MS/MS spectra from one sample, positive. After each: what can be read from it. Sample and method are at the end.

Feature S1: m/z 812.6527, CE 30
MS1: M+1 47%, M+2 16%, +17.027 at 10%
86.0965(4)(C5H12N+) 184.0732(100)(C5H15NO4P+) 812.6432(3)(precursor)
ID: Ion formula probably C47H91NO7P+. Retention time: 971 s.

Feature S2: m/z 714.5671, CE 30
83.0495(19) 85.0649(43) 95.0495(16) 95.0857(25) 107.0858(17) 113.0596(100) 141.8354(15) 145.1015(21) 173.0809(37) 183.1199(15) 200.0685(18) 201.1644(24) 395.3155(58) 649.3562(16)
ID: Low-mass fragments fit 173.0809 C8H13O4+, 113.0596 C6H9O2+, 107.0858 C8H11+, 95.0857 C7H11+, 85.0649 C5H9O+. The spectrum may be mixed. Retention time: 971 s.

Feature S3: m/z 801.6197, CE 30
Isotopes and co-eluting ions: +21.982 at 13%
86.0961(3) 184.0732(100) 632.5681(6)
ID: [M+H]+ of C45H86NO8P; a weak lead is CCCCCC=CCC=CCCCCCCCC(=O)OC(COC(=O)CCCCCCCCCCCCCCCCCCC)COP(=O)(O)OCCN(C)C or something close to it. Likely class: Glycerophospholipids. The selected precursor is its M+1 isotope peak. Retention time: 971 s.

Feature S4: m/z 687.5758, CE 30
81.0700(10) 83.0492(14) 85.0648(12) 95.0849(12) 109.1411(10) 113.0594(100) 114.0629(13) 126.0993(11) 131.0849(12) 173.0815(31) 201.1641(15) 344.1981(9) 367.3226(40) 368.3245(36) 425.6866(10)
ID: Ion formula probably C43H76NO5+. Likely class: Glycerolipids. The selected precursor is its M+1 isotope peak. The spectrum may be mixed. Retention time: 971 s.

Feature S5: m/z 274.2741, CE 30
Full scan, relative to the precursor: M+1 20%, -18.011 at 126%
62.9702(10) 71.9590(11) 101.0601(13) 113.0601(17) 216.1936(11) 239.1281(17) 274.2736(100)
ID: Ion formula probably C16H36NO2+. Retention time: 971 s.

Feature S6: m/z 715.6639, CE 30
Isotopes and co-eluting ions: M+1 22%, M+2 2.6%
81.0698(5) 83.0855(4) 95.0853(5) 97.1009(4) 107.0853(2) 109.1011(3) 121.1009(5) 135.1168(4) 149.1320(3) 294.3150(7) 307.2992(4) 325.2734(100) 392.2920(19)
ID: Low-mass fragments fit 121.1009 C9H13+, 95.0853 C7H11+. Retention time: 972 s.

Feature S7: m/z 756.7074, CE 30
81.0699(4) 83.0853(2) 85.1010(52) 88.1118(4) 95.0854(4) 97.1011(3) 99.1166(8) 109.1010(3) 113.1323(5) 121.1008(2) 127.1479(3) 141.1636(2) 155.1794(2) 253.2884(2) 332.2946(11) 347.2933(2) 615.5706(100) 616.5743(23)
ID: Formula candidates: C46H94NO6+ (72% of fragment height). The first would be C46H90O6 as [M+NH4]+. If C46H94NO6+: peaks explained: 332.2946 C22H38NO+, 113.1323 C8H17+, 99.1166 C7H15+, 85.1010 C6H13+, 81.0699 C6H9+. The spectrum may be mixed. Retention time: 972 s.

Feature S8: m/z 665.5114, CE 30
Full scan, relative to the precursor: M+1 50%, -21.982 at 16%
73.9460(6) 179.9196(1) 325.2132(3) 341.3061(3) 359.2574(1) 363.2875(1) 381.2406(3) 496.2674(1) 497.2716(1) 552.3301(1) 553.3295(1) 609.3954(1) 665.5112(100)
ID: Ion formula C41H70NaO5+; adduct and structure open. Retention time: 972 s.

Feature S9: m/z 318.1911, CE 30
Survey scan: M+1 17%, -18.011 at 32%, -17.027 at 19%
67.8823(47) 99.0436(100)(C5H7O2+) 157.0856(56)(C8H13O3+) 158.5590(49)
ID: Ion formula probably C15H28NO6+. Retention time: 972 s.

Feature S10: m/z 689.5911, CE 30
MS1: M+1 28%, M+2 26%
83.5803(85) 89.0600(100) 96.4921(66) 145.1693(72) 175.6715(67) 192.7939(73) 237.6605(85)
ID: Ion formula C43H78NO5+; adduct and structure open. The selected precursor is its M+1 isotope peak. Retention time: 972 s.

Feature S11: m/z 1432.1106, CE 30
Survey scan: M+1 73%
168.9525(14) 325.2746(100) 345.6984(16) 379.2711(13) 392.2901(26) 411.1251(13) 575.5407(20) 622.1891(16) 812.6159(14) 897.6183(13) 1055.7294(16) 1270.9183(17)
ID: Ion formula C80H157N2O14P2+; adduct and structure open. Another ion of the same compound would help confirm this. Retention time: 972 s.

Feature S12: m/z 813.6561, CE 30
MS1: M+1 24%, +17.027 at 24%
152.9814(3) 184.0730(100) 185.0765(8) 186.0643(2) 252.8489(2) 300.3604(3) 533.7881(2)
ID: Ion formula probably C47H91NO7P+. Retention time: 972 s.

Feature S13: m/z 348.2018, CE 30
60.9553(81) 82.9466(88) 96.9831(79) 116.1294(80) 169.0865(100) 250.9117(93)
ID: Ion formula probably C16H30NO7+. Another ion of the same compound would help confirm this. Some main peaks are unassigned, so the spectrum may be mixed. The spectrum may be mixed. Retention time: 973 s.

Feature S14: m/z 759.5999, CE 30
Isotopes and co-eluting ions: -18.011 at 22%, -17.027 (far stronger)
85.1009(11)(C6H13+) 95.0857(11)(C7H11+) 97.1012(17)(C7H13+) 123.1165(6)(C9H15+) 184.0730(41)(C5H15NO4P+) 293.2837(8)(C20H37O+) 436.2426(6) 572.5823(7) 618.5718(24) 619.5657(100)(C40H75O4+) 716.2032(6) 730.9652(7)
ID: Ion formula probably C42H84N2O7P+. Another ion of the same compound would help confirm this. Retention time: 973 s.

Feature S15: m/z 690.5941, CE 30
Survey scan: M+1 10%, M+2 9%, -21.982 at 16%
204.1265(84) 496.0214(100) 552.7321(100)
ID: Ion formula probably C43H78NO5+. The selected precursor is its M+2 isotope peak. Retention time: 973 s.

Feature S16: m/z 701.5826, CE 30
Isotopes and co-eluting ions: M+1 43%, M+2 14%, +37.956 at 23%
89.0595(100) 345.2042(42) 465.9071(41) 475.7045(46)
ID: Ion formula probably C43H77N2O5+. Another ion of the same compound would help confirm this. Retention time: 973 s.

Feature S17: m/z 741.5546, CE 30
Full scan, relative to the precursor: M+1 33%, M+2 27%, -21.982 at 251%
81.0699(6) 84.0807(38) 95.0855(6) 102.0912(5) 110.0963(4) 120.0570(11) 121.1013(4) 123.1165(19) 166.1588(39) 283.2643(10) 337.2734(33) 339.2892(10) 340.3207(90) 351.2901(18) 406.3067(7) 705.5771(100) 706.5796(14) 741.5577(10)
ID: Neutral losses: HCl to 705.5771. Low-mass fragments fit 166.1588 C11H20N+, 123.1165 C9H15+, 95.0855 C7H11+, 84.0807 C5H10N+, 81.0699 C6H9+. Retention time: 973 s.

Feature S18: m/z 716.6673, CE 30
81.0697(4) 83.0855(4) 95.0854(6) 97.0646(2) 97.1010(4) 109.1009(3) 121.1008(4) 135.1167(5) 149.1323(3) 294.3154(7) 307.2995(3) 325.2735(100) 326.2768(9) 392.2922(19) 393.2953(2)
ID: Formula candidates: C43H91NO4P+ (91% of fragment height). Low-mass fragments fit 95.0854 C7H11+. The spectrum may be mixed. Retention time: 973 s.

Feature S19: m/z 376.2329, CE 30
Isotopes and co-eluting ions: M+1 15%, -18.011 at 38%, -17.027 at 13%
52.4576(50) 83.4599(53) 88.1118(100)(C5H14N+) 99.0441(80)(C5H7O2+) 159.1486(55)
ID: Ion formula probably C18H34NO7+. A better scan would help confirm this. Retention time: 973 s.

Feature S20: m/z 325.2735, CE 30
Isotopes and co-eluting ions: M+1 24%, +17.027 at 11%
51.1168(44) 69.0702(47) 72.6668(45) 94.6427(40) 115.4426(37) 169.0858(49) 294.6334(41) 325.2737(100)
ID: Ion formula C20H37O3+; adduct and structure open. May be an in-source fragment. Some main peaks are unassigned, so the spectrum may be mixed. Retention time: 974 s.

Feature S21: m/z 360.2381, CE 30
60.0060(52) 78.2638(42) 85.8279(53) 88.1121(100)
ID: Ion formula probably C18H34NO6+. A better scan would help confirm this. Some main peaks are unassigned, so the spectrum may be mixed. The spectrum may be mixed. Retention time: 974 s.

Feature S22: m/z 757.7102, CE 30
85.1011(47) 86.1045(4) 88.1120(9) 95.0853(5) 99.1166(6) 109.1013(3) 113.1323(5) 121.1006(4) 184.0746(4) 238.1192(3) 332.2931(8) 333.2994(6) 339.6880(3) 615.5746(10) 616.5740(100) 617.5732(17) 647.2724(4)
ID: Low-mass fragments fit 99.1166 C7H15+, 88.1120 C5H14N+, 85.1011 C6H13+. The spectrum may be mixed. Retention time: 974 s.

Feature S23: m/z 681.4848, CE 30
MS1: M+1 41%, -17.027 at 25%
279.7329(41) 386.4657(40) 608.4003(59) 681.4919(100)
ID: Ion formula probably C42H67NO4P+. The selected precursor is its M+1 isotope peak. Retention time: 975 s.

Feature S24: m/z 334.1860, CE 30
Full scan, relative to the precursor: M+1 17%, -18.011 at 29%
51.0433(34) 56.9907(33) 57.0333(42)(C3H5O+) 97.0646(100)(C6H9O+) 99.0439(37)(C5H7O2+) 109.0640(43)(C7H9O+) 113.0592(55)(C6H9O2+) 113.1179(36) 115.0755(35)(C6H11O2+) 157.1512(29)
ID: Ion formula probably C15H28NO7+. A better scan would help confirm this. Retention time: 975 s.

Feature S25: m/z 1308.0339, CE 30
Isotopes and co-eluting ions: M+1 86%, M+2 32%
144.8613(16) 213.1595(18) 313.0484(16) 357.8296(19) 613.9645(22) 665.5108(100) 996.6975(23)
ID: Ion formula C82H140NaO10+; adduct and structure open. Another ion of the same compound would help confirm this. Some main peaks are unassigned, so the spectrum may be mixed. Retention time: 975 s.

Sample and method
Organism: Caenorhabditis elegans
Instrument: Thermo Orbitrap ID-X Tribrid
Time: day 1 adult
Material: whole worms (day 1 adults)
Genotype: wild type
Method: positive mode lipidomics, C18
Medium: NGM plates with OP50, 51 mM NaCl
Run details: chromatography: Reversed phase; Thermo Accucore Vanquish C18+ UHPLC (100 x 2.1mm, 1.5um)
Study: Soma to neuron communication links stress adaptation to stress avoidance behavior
